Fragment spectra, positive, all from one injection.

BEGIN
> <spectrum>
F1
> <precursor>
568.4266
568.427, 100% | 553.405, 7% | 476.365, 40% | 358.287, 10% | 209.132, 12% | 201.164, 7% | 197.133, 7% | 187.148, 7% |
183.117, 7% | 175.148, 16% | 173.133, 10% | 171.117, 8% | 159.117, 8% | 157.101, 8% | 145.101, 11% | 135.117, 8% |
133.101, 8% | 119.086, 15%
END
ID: Tentative formulas, best first: C36H59NO2P+, score 0.55. Top candidate: [M+H]+ of C36H58NO2P. Assuming C36H59NO2P+: fragments: 476.365 C29H51NO2P+, 358.287 C20H41NO2P+. Elutes at 11.0 min.

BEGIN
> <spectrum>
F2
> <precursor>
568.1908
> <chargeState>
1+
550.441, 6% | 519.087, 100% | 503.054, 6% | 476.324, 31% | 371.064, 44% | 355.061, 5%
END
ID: Likely siloxane background ion. This scan alone may not settle the call. Elutes at 11.1 min.

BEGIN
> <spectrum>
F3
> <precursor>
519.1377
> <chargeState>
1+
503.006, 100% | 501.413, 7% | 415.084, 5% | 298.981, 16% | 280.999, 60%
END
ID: Likely siloxane background ion. This scan alone may not settle the call. Elutes at 11.1 min.

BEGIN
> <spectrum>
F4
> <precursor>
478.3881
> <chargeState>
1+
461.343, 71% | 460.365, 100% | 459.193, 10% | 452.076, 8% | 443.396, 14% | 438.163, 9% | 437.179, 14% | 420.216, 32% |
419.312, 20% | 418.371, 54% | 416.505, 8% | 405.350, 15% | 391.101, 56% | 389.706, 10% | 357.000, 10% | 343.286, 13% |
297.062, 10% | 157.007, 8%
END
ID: Best ion formula, uncertain: C29H52NO4+. This scan alone may not settle the call. Some main peaks are unassigned, so the spectrum may be mixed. Elutes at 11.4 min.

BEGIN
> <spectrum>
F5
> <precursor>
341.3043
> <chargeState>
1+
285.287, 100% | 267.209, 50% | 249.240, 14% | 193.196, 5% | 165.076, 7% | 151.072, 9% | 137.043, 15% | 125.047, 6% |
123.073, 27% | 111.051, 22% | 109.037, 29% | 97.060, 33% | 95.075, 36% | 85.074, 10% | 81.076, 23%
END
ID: Best ion formula, uncertain: C21H41O3+. This scan alone may not settle the call. Some main peaks are unassigned, so the spectrum may be mixed. Elutes at 11.7 min.

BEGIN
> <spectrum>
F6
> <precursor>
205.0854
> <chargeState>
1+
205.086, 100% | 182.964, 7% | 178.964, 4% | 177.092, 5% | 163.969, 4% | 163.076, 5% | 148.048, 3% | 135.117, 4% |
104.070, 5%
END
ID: Composition C12H13O3+; not identified further. This scan alone may not settle the call. Elutes at 11.4 min.

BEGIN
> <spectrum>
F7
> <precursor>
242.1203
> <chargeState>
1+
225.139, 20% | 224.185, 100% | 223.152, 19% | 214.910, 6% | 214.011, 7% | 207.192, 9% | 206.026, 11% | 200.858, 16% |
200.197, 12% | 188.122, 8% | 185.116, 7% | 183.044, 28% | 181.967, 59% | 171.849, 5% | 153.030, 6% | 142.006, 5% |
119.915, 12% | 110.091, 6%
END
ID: Best ion formula, uncertain: C12H20NO2S+. This scan alone may not settle the call. Some main peaks are unassigned, so the spectrum may be mixed. Elutes at 11.6 min.

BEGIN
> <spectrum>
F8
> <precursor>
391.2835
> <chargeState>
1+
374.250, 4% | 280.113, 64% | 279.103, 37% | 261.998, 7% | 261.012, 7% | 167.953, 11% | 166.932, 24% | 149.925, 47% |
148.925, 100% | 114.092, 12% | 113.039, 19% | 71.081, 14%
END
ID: Best ion formula, uncertain: C24H39O4+. Some main peaks are unassigned, so the spectrum may be mixed. Elutes at 11.3 min.

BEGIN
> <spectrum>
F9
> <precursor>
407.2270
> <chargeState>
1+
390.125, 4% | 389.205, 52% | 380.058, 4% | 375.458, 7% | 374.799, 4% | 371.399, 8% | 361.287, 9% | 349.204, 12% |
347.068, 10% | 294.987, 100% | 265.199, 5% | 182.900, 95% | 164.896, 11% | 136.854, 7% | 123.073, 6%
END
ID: Best ion formula, uncertain: C20H39O4S2+. This scan alone may not settle the call. Some main peaks are unassigned, so the spectrum may be mixed. Elutes at 11.4 min.

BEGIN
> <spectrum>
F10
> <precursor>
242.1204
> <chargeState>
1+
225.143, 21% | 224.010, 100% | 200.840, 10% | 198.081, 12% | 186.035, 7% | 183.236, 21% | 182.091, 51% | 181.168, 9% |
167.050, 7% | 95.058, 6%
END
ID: Best ion formula, uncertain: C12H20NO2S+. This scan alone may not settle the call. Some main peaks are unassigned, so the spectrum may be mixed. Elutes at 11.0 min.

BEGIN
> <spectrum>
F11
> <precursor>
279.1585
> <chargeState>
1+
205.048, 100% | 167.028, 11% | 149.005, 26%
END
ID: Best ion formula, uncertain: C16H23O4+. Some main peaks are unassigned, so the spectrum may be mixed. Elutes at 11.5 min.

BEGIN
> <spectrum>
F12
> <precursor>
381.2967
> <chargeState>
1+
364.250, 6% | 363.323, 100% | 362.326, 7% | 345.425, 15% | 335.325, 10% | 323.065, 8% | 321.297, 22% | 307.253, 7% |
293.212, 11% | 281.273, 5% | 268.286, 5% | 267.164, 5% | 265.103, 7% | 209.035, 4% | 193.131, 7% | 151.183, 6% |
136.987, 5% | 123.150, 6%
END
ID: Best ion formula, uncertain: C21H42NaO4+. This scan alone may not settle the call. Some main peaks are unassigned, so the spectrum may be mixed. Elutes at 11.7 min.

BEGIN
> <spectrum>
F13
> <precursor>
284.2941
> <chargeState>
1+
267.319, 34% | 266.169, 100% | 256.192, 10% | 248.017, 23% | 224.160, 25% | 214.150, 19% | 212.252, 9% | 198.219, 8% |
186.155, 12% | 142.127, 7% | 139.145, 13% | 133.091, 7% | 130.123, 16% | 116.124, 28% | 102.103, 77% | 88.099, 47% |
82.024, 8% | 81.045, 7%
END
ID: Best ion formula, uncertain: C18H38NO+. Some main peaks are unassigned, so the spectrum may be mixed. Elutes at 11.3 min.

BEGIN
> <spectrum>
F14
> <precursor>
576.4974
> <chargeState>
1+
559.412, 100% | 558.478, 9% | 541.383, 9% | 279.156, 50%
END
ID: Composition C36H66NO4+; not identified further. This scan alone may not settle the call. Some main peaks are unassigned, so the spectrum may be mixed. Elutes at 11.5 min.

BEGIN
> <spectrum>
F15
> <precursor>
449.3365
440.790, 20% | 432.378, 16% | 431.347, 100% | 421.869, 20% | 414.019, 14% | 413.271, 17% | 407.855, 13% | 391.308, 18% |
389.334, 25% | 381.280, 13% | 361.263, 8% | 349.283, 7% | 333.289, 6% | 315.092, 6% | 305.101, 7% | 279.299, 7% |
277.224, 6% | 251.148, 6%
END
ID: Best ion formula, uncertain: C26H45N2O4+. This scan alone may not settle the call. Some main peaks are unassigned, so the spectrum may be mixed. Elutes at 11.6 min.

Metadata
Sample origin: Homo sapiens
MS platform: LTQ Velos ETD
Material: blood plasma
Clinical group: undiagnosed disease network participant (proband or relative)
Method: LC-MS/MS lipidomics positive mode
Dataset: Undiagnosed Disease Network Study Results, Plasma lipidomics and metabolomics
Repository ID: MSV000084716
